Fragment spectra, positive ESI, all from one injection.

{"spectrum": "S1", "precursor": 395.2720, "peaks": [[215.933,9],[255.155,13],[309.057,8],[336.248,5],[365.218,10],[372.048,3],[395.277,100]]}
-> Best ion formula, uncertain: C21H40NaO5+. This ion alone may not settle the call. RT = 6.2 min

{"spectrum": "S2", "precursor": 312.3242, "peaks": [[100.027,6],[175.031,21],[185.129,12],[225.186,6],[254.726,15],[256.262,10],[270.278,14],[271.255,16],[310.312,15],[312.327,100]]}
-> Precursor loses C3H6 to 270.278, C4H8 to 256.262. Best ion formula, uncertain: C20H42NO+. A better scan would help confirm this. RT = 8.1 min

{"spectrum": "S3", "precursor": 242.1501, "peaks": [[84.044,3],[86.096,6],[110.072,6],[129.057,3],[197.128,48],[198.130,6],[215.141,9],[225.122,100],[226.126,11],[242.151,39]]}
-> Precursor loses NH3 to 225.122, CH3NO to 197.128. Main product ions: 225.122 C11H17N2O3+, 197.128 C10H17N2O2+, 86.096 C5H12N+. Likely CC(C)CC1NC(=O)C(CCC(N)=O)NC1=O or a close isomer (C11H19N3O3, [M+H]+). Likely class: Carboxylic acids and derivatives. Confidence 0.70. RT = 1.7 min.
Chance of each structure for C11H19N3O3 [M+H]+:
0.70 CC(C)CC1NC(=O)C(CCC(N)=O)NC1=O
0.30 something else

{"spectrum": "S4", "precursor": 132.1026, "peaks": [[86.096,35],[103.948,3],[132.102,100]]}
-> [M+H]+ of C6H13NO2; a weak lead is Leucine, CC(C)CC(N)C(=O)O or something close to it. A better scan would help confirm this. Confidence 0.58. RT = 7.1 min.
Chance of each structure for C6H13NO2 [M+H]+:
0.58 Leucine, CC(C)CC(N)C(=O)O
0.04 Isoleucine, CCC(C)C(N)C(=O)O
0.38 something else

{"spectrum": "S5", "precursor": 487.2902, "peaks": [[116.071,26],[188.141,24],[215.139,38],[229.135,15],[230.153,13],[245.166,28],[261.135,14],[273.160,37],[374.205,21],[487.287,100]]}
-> Ion C26H39N4O5+, likely [M+H]+ of C26H38N4O5; structure open. A better scan would help confirm this. Confidence 0.73. RT = 3.8 min

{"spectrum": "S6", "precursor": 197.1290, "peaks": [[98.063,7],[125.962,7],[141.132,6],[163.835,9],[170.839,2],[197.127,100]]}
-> Best ion formula, uncertain: C10H17N2O2+. A better scan would help confirm this. RT = 6.8 min

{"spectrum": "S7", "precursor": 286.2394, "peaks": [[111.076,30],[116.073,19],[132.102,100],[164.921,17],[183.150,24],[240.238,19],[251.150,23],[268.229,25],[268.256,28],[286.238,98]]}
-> Precursor loses H2O to 268.229. Composition C16H32NO3+; not identified further. A better scan would help confirm this. RT = 5.7 min

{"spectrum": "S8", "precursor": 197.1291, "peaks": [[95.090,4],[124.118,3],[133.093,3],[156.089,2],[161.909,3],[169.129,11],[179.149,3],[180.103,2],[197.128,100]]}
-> Precursor loses NH3 to 180.103. Best ion formula, uncertain: C10H17N2O2+. A better scan would help confirm this. RT = 6.6 min

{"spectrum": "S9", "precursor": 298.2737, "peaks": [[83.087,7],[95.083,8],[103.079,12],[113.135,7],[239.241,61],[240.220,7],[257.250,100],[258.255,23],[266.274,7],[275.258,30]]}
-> Best ion formula, uncertain: C18H36NO2+. A better scan would help confirm this. Much of the strong signal is not assigned to this ion. RT = 7.7 min

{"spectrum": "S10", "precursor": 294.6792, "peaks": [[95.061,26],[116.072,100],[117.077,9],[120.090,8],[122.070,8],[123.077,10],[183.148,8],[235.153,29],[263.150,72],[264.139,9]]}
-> Formula: undetermined. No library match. RT = 2.8 min

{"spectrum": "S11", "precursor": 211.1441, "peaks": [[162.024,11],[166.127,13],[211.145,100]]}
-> Best ion formula, uncertain: C11H19N2O2+. A better scan would help confirm this. RT = 8.0 min

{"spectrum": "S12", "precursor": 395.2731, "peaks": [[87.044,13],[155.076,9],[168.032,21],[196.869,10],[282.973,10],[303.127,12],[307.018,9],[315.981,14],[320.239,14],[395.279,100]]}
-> Best ion formula, uncertain: C21H40NaO5+. This ion alone may not settle the call. RT = 6.2 min

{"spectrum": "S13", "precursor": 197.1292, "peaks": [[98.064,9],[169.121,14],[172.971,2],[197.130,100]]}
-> Best ion formula, uncertain: C10H17N2O2+. A better scan would help confirm this. RT = 7.5 min

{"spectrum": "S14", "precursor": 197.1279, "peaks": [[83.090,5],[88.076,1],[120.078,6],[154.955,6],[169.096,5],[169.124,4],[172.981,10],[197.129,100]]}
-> Precursor loses C2H4 to 169.096. Best ion formula, uncertain: C10H17N2O2+. A better scan would help confirm this. RT = 6.7 min

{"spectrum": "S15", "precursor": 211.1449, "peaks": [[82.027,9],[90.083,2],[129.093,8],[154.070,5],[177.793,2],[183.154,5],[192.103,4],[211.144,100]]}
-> Best ion formula, uncertain: C11H19N2O2+. A better scan would help confirm this. RT = 6.3 min

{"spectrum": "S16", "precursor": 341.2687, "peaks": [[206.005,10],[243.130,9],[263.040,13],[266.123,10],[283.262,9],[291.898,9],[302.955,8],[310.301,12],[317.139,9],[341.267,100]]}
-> Best ion formula, uncertain: C20H37O4+. This ion alone may not settle the call. RT = 6.7 min

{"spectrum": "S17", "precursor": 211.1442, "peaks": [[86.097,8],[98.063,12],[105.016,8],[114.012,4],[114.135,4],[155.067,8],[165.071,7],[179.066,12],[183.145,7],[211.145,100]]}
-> Composition C11H19N2O2+; not identified further. A better scan would help confirm this. RT = 7.8 min

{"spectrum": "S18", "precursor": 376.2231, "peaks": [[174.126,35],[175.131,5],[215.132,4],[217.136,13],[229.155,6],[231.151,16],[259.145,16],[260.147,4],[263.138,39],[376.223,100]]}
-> Best ion formula, uncertain: C20H30N3O4+. Likely class: Carboxylic acids and derivatives. A better scan would help confirm this. Confidence 0.86. RT = 3.6 min

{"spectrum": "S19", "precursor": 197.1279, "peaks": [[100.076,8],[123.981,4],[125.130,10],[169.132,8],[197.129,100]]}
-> Precursor loses CO to 169.132. Peaks explained: 169.132 C9H17N2O+, 100.076 C5H10NO+. Best ion formula, uncertain: C10H17N2O2+. Confidence 0.65. RT = 7.4 min

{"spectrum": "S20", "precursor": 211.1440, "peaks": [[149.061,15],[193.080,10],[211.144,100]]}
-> Composition C11H19N2O2+; not identified further. A better scan would help confirm this. RT = 8.0 min

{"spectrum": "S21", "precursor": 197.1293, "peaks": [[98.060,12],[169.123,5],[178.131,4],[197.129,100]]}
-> Best ion formula, uncertain: C10H17N2O2+. A better scan would help confirm this. Confidence 0.72. RT = 6.7 min

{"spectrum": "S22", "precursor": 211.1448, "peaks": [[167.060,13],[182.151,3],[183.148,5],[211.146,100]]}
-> Best ion formula, uncertain: C11H19N2O2+. A better scan would help confirm this. RT = 3.9 min

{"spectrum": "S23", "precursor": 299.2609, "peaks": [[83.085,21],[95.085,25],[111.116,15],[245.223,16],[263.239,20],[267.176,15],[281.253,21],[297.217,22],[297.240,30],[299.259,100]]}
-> Precursor loses H2O to 281.253, 2 H2O to 263.239. Best ion formula, uncertain: C18H35O3+. A better scan would help confirm this. RT = 6.7 min

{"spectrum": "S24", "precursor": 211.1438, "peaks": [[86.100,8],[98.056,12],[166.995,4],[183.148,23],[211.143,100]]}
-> Precursor loses CO to 183.148. Ion C11H19N2O2+, likely [M+H]+ of C11H18N2O2; structure open. RT = 7.5 min

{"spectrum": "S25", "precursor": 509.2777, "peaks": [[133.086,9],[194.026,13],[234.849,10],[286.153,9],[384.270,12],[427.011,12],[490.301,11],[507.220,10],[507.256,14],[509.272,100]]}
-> Best ion formula, uncertain: C31H38N2NaO3+. This ion alone may not settle the call. RT = 6.9 min

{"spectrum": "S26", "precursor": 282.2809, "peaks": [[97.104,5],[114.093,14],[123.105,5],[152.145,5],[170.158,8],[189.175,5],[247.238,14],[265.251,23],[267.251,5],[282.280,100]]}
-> Tentatively the lipid FA 18:1 amide (C18H35NO, [M+H]+). RT = 7.4 min

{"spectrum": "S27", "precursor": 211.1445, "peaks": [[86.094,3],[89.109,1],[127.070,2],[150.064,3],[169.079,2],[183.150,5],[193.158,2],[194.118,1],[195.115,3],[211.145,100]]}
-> Precursor loses NH3 to 194.118, CO to 183.150. Assigned ions: 183.150 C10H19N2O+, 89.109 C4H13N2+. Best ion formula, uncertain: C11H19N2O2+. RT = 5.3 min

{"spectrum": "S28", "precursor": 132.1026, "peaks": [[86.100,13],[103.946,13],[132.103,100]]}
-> Composition C6H14NO2+; not identified further. A better scan would help confirm this. RT = 5.9 min

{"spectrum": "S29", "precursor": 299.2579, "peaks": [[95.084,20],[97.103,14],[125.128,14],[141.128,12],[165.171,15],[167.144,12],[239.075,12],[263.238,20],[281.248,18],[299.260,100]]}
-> Precursor loses H2O to 281.248, 2 H2O to 263.238. Peaks explained: 281.248 C18H33O2+, 263.238 C18H31O+, 167.144 C11H19O+, 141.128 C9H17O+, 95.084 C7H11+. Best ion formula, uncertain: C18H35O3+. RT = 6.7 min

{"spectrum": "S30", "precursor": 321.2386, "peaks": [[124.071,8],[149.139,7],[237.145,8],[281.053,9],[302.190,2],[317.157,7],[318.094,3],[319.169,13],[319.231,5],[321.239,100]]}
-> Best ion formula, uncertain: C18H34NaO3+. This ion alone may not settle the call. RT = 6.5 min

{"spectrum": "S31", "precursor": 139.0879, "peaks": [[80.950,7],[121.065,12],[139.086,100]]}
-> Best ion formula, uncertain: C7H11N2O+. A better scan would help confirm this. RT = 5.9 min

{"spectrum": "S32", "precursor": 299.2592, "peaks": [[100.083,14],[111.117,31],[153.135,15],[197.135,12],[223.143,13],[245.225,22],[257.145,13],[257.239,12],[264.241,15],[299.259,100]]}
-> Peaks explained: 245.225 C18H29+, 111.117 C8H15+. Best ion formula, uncertain: C18H35O3+. RT = 6.6 min

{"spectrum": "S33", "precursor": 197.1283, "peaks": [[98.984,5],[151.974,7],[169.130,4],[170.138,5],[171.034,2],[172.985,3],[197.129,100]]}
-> Best ion formula, uncertain: C10H17N2O2+. A better scan would help confirm this. RT = 6.1 min

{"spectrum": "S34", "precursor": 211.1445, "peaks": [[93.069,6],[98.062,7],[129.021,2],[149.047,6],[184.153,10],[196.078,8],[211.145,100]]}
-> Best ion formula, uncertain: C11H19N2O2+. A better scan would help confirm this. RT = 4.1 min

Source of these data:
Species: Staphylococcus cohnii
Acquired on: maXis
Study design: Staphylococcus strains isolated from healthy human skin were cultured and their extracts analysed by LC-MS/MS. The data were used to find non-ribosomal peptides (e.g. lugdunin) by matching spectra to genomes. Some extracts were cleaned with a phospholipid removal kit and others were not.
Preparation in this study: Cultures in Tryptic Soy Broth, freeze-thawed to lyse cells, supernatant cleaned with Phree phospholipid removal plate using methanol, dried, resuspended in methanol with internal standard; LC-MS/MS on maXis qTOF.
Material: bacterial culture supernatant extract
Extract: methanol
Setting: healthy human skin isolate
Medium: Tryptic Soy Broth
Data set: Staphylococcus healthy skin isolates
MassIVE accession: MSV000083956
